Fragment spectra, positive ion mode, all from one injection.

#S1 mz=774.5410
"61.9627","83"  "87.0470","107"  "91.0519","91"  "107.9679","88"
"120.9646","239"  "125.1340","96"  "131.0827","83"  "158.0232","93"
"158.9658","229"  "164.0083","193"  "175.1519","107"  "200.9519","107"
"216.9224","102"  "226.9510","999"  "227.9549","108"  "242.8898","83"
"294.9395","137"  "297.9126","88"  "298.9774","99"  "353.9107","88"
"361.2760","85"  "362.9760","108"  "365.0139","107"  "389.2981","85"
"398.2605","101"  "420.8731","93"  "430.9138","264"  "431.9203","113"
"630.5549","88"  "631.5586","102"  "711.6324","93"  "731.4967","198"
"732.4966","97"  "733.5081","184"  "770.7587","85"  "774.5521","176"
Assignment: Ion formula probably C43H78NNaO7P+. This spectrum alone may not be enough to confirm it. Some main peaks are unassigned, so the spectrum may be mixed. Observed at 13.2 min.

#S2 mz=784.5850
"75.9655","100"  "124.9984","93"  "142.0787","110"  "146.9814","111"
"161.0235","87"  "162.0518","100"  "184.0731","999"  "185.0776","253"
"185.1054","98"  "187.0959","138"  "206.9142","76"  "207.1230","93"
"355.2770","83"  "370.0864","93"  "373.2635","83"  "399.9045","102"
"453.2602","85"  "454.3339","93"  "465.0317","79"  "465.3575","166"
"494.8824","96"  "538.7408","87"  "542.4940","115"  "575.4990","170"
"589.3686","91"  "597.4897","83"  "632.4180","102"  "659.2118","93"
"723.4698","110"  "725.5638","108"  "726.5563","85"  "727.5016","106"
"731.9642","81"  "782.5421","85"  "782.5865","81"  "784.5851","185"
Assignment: Ion formula probably C44H83NO8P+. Likely class: Glycerophospholipids. Estimated probability 0.88. Observed at 8.4 min.
Assigned peaks: 124.9984 = C2H6O4P+ | 161.0235 = C9H5O3+ | 184.0731 = C5H15NO4P+ | 187.0959 = C9H15O4+ | 207.1230 = C9H19O5+ | 453.2602 = C21H42O8P+ | 465.3575 = C28H49O5+ | 542.4940 = C36H64NO2+ | 575.4990 = C37H67O4+ | 784.5851 = C44H83NO8P+ precursor

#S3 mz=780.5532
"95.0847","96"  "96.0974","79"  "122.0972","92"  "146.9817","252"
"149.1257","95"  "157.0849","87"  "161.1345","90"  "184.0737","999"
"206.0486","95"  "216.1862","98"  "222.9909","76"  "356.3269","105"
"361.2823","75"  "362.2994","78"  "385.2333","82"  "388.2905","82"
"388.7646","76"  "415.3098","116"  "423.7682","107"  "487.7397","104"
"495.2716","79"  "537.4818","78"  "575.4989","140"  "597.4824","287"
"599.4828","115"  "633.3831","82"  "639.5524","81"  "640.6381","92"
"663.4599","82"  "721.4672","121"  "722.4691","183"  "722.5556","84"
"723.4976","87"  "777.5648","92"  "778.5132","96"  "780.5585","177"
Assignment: Probably PC 36:5, C44H78NO8P, as [M+H]+. Estimated probability 0.74. Observed at 9.6 min.
Assigned peaks: 95.0847 = C7H11+ | 122.0972 = C8H12N+ | 157.0849 = C8H13O3+ | 575.4989 = C37H67O4+ | 722.4691 = C40H69NO8P+ (loss of C4H10) | 723.4976 = C41H72O8P+ (loss of C3H7N) | 780.5585 = C44H79NO8P+ precursor

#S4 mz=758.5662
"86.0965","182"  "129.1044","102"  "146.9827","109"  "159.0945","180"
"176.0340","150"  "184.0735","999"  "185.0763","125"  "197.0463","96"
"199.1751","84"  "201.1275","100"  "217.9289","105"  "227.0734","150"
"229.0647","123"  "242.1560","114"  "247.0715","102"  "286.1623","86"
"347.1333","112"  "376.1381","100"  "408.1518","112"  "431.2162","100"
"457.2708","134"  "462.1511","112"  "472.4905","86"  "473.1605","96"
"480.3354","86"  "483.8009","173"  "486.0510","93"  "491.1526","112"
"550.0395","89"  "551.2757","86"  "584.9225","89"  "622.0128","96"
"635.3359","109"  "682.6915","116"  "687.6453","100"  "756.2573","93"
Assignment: Probably PC 34:2, C42H80NO8P, as [M+H]+. Estimated probability 0.74. Observed at 7.8 min.
Assigned peaks: 86.0965 = C5H12N+ | 146.9827 = C4H4O4P+ | 176.0340 = C9H6NO3+ | 201.1275 = C14H17O+ | 229.0647 = C17H9O+ | 247.0715 = C10H16O5P+ | 286.1623 = C14H24NO5+ | 431.2162 = C21H36O7P+ | 457.2708 = C24H42O6P+

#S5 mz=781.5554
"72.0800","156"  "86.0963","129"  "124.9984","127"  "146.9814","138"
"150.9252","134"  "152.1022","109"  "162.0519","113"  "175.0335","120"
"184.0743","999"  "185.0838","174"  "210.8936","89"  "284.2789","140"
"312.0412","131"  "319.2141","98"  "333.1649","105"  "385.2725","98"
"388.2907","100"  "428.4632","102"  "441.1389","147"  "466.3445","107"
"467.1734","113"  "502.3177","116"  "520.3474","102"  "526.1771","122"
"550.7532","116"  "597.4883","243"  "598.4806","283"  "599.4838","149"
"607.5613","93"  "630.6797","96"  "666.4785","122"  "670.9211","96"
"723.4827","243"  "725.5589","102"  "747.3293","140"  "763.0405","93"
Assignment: No confident formula. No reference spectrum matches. Observed at 8.5 min.

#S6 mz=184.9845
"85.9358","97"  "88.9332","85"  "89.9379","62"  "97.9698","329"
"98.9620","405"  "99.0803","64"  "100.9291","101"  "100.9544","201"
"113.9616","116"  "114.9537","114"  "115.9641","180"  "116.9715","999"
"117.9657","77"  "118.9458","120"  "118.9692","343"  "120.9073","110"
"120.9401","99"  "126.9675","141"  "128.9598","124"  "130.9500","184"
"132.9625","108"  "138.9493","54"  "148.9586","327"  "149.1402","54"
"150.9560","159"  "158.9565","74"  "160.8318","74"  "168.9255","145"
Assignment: Reads as inorganic or metal-containing ion. Estimated probability 0.80. Observed at 13.4 min.

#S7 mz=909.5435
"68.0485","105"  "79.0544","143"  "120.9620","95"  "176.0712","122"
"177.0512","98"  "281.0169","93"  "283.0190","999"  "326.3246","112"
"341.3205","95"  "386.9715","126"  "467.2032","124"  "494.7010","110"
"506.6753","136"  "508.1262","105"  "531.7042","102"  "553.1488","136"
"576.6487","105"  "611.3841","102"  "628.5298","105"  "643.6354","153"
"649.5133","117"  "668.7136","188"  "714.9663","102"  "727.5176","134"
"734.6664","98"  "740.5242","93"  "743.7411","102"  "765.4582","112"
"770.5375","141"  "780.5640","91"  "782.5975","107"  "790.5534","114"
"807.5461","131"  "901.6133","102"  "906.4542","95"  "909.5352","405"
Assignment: A weak lead: PI 38:4, C47H83O13P, [M+Na]+. Estimated probability 0.60. Observed at 9.3 min.
Assigned peaks: 79.0544 = C6H7+ | 177.0512 = C8H10NaO3+ | 281.0169 = C10H11NaO6P+ | 341.3205 = C25H41+ | 765.4582 = C38H70O13P+ | 909.5352 = C47H83NaO13P+ precursor

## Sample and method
Mass spectrometer: maXis
Study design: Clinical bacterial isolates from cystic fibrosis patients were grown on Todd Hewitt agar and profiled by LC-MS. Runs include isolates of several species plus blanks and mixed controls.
Run type: blank
Study: CF Strains Todd Hewitt Agar
